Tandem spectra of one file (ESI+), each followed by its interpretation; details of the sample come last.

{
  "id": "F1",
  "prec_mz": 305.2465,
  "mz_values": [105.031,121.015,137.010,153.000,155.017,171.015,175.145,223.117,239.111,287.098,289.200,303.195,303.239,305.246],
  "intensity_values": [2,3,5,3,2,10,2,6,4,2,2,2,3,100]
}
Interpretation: Composition C18H34NaO2+; not identified further. Another ion of the same compound would help confirm this. tR 6.2 min.

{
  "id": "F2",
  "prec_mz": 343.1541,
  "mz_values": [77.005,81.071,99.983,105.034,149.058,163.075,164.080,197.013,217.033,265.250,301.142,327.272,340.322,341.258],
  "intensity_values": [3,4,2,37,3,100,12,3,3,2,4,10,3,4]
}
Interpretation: Tentatively Di(propylene glycol) dibenzoate, CC(COCC(C)OC(=O)c1ccccc1)OC(=O)c1ccccc1 (C20H22O5, [M+H]+). Likely class: Benzene and substituted derivatives. This scan alone may not settle the call. Estimated probability 0.61. tR 6.0 min.
Fragment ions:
  163.075 = C10H11O2+
  105.034 = C7H5O+
Candidates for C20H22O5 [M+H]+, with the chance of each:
  Di(propylene glycol) dibenzoate, CC(COCC(C)OC(=O)c1ccccc1)OC(=O)c1ccccc1 0.61
  2-(2-benzoyloxypropoxy)propyl benzoate, CC(COC(=O)c1ccccc1)OCC(C)OC(=O)c1ccccc1 0.07
  3-(3-benzoyloxypropoxy)propyl benzoate, O=C(OCCCOCCCOC(=O)c1ccccc1)c1ccccc1 0.06
  2-(1-benzoyloxypropan-2-yloxy)propyl benzoate, CC(COC(=O)c1ccccc1)OC(C)COC(=O)c1ccccc1 0.06
  none of these 0.20

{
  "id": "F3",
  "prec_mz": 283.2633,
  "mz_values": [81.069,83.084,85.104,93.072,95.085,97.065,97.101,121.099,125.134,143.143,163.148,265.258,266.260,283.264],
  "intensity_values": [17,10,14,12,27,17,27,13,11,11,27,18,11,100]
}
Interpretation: Composition C18H35O2+; not identified further. tR 6.2 min.

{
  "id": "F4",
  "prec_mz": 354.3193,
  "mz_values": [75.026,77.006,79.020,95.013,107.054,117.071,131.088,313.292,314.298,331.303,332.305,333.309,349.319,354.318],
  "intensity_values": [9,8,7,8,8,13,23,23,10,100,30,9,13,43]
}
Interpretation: Low-mass fragments fit 117.071 C9H9+, 95.013 C5H3O2+. tR 5.8 min.

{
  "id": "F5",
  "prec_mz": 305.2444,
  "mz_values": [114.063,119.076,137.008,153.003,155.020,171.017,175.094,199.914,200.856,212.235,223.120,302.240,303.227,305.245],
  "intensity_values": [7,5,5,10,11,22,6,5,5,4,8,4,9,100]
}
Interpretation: Ion formula probably C18H34NaO2+. Another ion of the same compound would help confirm this. tR 6.1 min.

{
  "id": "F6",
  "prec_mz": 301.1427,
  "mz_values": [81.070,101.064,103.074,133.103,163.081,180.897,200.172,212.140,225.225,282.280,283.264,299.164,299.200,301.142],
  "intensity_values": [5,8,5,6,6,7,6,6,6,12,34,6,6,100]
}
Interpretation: Ion formula probably C16H22NaO4+. This scan alone may not settle the call. tR 6.1 min.

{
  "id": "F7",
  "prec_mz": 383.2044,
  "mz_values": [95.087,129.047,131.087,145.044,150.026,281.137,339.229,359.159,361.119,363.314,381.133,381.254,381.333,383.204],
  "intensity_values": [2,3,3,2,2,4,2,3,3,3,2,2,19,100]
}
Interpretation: Ion formula probably C18H32NaO7+. tR 6.2 min.

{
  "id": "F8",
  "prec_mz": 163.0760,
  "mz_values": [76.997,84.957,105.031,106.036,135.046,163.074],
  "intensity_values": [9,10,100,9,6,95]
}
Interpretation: Composition C10H11O2+; not identified further. This scan alone may not settle the call. tR 5.9 min.

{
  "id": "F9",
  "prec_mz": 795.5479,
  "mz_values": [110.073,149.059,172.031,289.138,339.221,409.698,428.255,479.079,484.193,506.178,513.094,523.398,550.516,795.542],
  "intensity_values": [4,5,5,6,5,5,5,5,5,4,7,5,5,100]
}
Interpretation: Ion formula probably C39H80NaO14+. Another ion of the same compound would help confirm this. tR 5.8 min.

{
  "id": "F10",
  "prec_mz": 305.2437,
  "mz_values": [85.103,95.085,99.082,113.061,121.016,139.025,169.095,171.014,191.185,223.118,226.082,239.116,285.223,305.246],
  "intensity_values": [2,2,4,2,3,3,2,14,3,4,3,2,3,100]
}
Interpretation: Composition C18H34NaO2+; not identified further. Another ion of the same compound would help confirm this. tR 6.2 min.

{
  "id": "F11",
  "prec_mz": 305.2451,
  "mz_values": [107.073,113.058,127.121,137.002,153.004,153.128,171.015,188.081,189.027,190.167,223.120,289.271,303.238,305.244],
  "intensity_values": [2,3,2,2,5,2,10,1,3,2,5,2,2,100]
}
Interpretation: Composition C18H34NaO2+; not identified further. Another ion of the same compound would help confirm this. tR 6.3 min.

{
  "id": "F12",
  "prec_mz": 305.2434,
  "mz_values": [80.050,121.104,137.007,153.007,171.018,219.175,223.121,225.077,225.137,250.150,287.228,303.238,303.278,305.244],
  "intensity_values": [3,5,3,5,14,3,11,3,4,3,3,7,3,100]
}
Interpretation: Low-mass fragments fit 80.050 C5H6N+. tR 6.0 min.

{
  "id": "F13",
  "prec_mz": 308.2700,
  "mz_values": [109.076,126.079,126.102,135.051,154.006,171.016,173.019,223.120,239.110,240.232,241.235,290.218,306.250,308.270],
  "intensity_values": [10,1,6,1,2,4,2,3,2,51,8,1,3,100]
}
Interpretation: C18H34N3O+; most likely C18H33N3O as [M+H]+. No structure assigned. This scan alone may not settle the call. Estimated probability 0.75. tR 5.9 min.
Fragment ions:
  308.270 = C18H34N3O+ precursor
  240.232 = C15H30NO+ (loss of C3H4N2)
  126.102 = C6H12N3+
  109.076 = C6H9N2+
Candidates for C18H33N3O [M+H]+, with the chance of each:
  N-(3-imidazol-1-ylpropyl)dodecanamide, CCCCCCCCCCCC(=O)NCCCn1ccnc1 0.31
  none of these 0.69

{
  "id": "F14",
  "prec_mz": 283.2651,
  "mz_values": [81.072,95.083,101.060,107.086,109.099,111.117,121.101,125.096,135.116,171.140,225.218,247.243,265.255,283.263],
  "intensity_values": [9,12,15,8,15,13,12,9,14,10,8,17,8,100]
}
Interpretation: Precursor loses H2O to 265.255, 2 H2O to 247.243. Low-mass fragments fit 111.117 C8H15+, 101.060 C5H9O2+. tR 6.2 min.

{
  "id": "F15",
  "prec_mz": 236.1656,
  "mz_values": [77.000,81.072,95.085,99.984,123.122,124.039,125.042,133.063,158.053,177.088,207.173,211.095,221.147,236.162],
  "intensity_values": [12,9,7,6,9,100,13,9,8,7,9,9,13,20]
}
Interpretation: C14H22NO2+; most likely C14H21NO2 as [M+H]+. No structure assigned. This scan alone may not settle the call. Estimated probability 0.70. tR 5.9 min.
Fragment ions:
  236.162 = C14H22NO2+ precursor
  124.039 = C6H6NO2+
  95.085 = C7H11+

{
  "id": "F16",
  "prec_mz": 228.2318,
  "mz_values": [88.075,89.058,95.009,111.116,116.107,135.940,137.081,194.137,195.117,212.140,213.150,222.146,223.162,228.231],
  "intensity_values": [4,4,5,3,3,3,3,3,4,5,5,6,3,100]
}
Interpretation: Ion formula probably C14H30NO+. This scan alone may not settle the call. tR 6.2 min.

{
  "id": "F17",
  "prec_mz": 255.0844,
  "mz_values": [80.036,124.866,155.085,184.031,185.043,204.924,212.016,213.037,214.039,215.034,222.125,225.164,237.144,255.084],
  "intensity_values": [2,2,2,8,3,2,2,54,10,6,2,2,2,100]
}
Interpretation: Likely 2-Isopropylthioxanthone, CC(C)c1ccc2sc3ccccc3c(=O)c2c1 or a close isomer (C16H14OS, [M+H]+). This scan alone may not settle the call. Estimated probability 0.70. tR 6.4 min.
Fragment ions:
  255.084 = C16H15OS+ precursor
  213.037 = C13H9OS+ (loss of C3H6)
Candidates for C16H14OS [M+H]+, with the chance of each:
  2-Isopropylthioxanthone, CC(C)c1ccc2sc3ccccc3c(=O)c2c1 0.33
  4-propan-2-ylthioxanthen-9-one, CC(C)c1cccc2c(=O)c3ccccc3sc12 0.05
  3-propan-2-ylthioxanthen-9-one, CC(C)c1ccc2c(=O)c3ccccc3sc2c1 0.04
  Isopropylthioxanthone, CC(C)c1cccc2sc3ccccc3c(=O)c12 0.04
  none of these 0.54

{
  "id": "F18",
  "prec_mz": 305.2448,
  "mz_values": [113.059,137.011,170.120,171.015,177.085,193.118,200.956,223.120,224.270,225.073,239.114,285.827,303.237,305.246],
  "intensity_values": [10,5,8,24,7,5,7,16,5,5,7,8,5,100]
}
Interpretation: Ion formula probably C18H34NaO2+. Another ion of the same compound would help confirm this. tR 5.8 min.

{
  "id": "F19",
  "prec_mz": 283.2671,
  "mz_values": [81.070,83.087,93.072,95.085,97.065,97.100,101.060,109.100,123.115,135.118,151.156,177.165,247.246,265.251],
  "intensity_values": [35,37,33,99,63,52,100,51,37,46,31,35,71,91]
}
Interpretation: Precursor loses 2 H2O to 247.246. Low-mass fragments fit 81.070 C6H9+. tR 6.4 min.

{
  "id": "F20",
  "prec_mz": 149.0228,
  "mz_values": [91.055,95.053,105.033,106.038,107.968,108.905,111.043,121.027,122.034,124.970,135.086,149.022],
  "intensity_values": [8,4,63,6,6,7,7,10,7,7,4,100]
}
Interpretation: Composition C8H5O3+; not identified further. This scan alone may not settle the call. Estimated probability 0.98. tR 6.1 min.
Fragment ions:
  149.022 = C8H5O3+ precursor
  121.027 = C7H5O2+ (loss of CO)
  105.033 = C7H5O+ (loss of CO2)

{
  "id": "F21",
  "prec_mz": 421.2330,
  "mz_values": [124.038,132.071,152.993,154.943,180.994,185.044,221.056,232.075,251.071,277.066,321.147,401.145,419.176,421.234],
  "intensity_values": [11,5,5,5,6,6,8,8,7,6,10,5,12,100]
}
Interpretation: Composition C18H39NaO7P+; not identified further. This scan alone may not settle the call. tR 6.0 min.

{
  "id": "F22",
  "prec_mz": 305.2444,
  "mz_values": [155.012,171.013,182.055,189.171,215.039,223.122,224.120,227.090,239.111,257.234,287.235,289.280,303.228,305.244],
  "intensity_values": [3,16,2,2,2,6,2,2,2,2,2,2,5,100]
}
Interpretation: Composition C18H34NaO2+; not identified further. Another ion of the same compound would help confirm this. tR 6.3 min.

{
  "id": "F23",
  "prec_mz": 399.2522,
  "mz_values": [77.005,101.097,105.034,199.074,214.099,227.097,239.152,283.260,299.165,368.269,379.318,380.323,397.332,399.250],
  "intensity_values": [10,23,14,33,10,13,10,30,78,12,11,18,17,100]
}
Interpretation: Composition C18H40O7P+; not identified further. This scan alone may not settle the call. tR 6.0 min.

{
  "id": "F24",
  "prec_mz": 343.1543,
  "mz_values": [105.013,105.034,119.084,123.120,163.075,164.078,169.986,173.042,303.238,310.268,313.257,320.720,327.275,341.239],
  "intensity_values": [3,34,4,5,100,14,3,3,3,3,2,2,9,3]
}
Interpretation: Tentatively Di(propylene glycol) dibenzoate, CC(COCC(C)OC(=O)c1ccccc1)OC(=O)c1ccccc1 (C20H22O5, [M+H]+). This scan alone may not settle the call. Estimated probability 0.59. tR 6.0 min.
Fragment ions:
  163.075 = C10H11O2+
  105.034 = C7H5O+
Candidates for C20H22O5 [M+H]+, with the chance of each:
  Di(propylene glycol) dibenzoate, CC(COCC(C)OC(=O)c1ccccc1)OC(=O)c1ccccc1 0.59
  2-(2-benzoyloxypropoxy)propyl benzoate, CC(COC(=O)c1ccccc1)OCC(C)OC(=O)c1ccccc1 0.07
  3-(3-benzoyloxypropoxy)propyl benzoate, O=C(OCCCOCCCOC(=O)c1ccccc1)c1ccccc1 0.06
  2-(1-benzoyloxypropan-2-yloxy)propyl benzoate, CC(COC(=O)c1ccccc1)OC(C)COC(=O)c1ccccc1 0.06
  none of these 0.22

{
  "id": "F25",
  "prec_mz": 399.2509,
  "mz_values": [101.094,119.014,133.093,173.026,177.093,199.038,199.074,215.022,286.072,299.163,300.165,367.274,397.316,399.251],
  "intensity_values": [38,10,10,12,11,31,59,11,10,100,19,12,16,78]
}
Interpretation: Ion formula probably C18H40O7P+. tR 6.0 min.

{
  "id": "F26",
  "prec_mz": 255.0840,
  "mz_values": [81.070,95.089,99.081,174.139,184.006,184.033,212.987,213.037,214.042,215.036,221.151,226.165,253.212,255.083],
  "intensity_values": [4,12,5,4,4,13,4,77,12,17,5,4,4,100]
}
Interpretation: Likely 2-Isopropylthioxanthone, CC(C)c1ccc2sc3ccccc3c(=O)c2c1 (C16H14OS, [M+H]+). Likely class: Benzothiophenes. Estimated probability 0.74. tR 6.3 min.
Fragment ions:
  255.083 = C16H15OS+ precursor
  213.037 = C13H9OS+ (loss of C3H6)
  184.033 = C12H8S+•
  81.070 = C6H9+
Candidates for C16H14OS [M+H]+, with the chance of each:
  2-Isopropylthioxanthone, CC(C)c1ccc2sc3ccccc3c(=O)c2c1 0.74
  none of these 0.26

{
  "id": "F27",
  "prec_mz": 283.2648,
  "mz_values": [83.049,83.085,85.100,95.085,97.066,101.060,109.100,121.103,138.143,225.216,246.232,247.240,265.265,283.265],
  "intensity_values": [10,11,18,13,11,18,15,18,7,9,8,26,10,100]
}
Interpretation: Low-mass fragments fit 95.085 C7H11+, 83.085 C6H11+, 83.049 C5H7O+. tR 6.2 min.

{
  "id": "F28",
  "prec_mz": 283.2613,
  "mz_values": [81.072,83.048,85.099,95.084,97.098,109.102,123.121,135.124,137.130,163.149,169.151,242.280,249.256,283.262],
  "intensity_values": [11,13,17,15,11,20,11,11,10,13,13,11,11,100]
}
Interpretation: Ion formula probably C18H35O2+. This scan alone may not settle the call. tR 6.1 min.

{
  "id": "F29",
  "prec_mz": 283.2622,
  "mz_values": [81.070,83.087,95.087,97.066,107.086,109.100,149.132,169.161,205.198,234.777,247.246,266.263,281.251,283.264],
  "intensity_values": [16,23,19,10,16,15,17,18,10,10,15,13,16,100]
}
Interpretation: Composition C18H35O2+; not identified further. tR 6.2 min.

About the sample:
Acquired on: maXis
Study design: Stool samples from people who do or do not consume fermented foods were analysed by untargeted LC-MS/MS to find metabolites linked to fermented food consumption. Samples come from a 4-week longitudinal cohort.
Run type: blank
Study: Danone fermentation study
Accession: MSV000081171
